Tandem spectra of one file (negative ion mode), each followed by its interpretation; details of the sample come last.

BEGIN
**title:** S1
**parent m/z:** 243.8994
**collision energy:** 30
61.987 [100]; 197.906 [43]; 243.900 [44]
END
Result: Reads as inorganic or metal-containing ion. This scan alone may not settle the call. Retention 14.2 min.

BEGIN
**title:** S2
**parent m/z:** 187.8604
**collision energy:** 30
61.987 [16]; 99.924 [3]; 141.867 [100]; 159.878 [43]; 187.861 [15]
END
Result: Reads as inorganic or metal-containing ion. Retention 14.2 min.

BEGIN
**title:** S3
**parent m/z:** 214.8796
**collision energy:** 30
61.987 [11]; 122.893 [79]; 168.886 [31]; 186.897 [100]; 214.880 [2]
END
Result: Reads as inorganic or metal-containing ion. Retention 14.2 min.

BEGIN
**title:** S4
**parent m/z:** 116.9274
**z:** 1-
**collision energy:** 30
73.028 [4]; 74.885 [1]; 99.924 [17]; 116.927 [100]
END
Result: Reads as inorganic or metal-containing ion. This scan alone may not settle the call. Retention 14.2 min.

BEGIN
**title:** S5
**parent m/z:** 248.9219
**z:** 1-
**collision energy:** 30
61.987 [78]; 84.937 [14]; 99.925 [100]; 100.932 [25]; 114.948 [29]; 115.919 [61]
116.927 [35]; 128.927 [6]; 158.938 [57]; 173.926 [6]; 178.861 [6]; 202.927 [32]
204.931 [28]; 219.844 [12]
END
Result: Reads as inorganic or metal-containing ion. Retention 14.2 min.

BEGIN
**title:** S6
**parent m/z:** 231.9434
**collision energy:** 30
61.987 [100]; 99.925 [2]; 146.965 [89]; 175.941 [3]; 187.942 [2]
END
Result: Reads as inorganic or metal-containing ion. Retention 14.2 min.

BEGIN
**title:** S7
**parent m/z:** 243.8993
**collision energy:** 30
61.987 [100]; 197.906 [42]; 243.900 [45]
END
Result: Reads as inorganic or metal-containing ion. This scan alone may not settle the call. Retention 14.2 min.

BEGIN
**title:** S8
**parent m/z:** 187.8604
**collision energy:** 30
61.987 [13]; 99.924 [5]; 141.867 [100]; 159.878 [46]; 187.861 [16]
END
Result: Reads as inorganic or metal-containing ion. Retention 14.2 min.

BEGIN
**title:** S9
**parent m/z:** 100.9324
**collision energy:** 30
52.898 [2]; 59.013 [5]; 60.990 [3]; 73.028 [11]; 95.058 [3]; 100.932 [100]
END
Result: Not annotated. Retention 14.2 min.

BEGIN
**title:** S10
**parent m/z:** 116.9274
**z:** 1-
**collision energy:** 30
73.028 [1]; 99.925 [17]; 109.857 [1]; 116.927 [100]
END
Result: Reads as inorganic or metal-containing ion. This scan alone may not settle the call. Retention 14.2 min.

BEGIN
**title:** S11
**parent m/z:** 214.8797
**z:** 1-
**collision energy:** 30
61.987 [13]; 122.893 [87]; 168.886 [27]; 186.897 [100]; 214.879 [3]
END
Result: Reads as inorganic or metal-containing ion. Retention 14.3 min.

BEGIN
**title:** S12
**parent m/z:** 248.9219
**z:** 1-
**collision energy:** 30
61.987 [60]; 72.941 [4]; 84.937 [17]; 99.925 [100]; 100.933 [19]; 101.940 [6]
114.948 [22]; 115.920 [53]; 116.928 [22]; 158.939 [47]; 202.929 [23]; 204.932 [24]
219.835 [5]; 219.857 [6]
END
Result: Reads as inorganic or metal-containing ion. Retention 14.3 min.

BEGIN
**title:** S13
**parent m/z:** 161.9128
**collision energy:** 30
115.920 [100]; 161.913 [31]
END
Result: Reads as inorganic or metal-containing ion. This scan alone may not settle the call. Retention 14.3 min.

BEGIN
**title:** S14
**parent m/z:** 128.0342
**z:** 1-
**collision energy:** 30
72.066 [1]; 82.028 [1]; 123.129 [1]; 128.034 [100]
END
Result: Tentative composition C5H6NO3-. Retention 14.3 min.

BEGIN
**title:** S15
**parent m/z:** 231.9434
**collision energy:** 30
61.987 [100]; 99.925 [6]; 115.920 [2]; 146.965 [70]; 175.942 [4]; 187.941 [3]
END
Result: Reads as inorganic or metal-containing ion. Retention 14.3 min.

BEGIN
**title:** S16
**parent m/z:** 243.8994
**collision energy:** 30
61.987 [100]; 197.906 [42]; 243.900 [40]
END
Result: Reads as inorganic or metal-containing ion. This scan alone may not settle the call. Retention 14.3 min.

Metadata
Sample origin: Arabidopsis thaliana
MS platform: Thermo Q Exactive HF hybrid Orbitrap
Run details: material: plant tissue; method: HILIC amide, negative mode
Dataset: Arabidopsis Nit1 knockout metabolomics
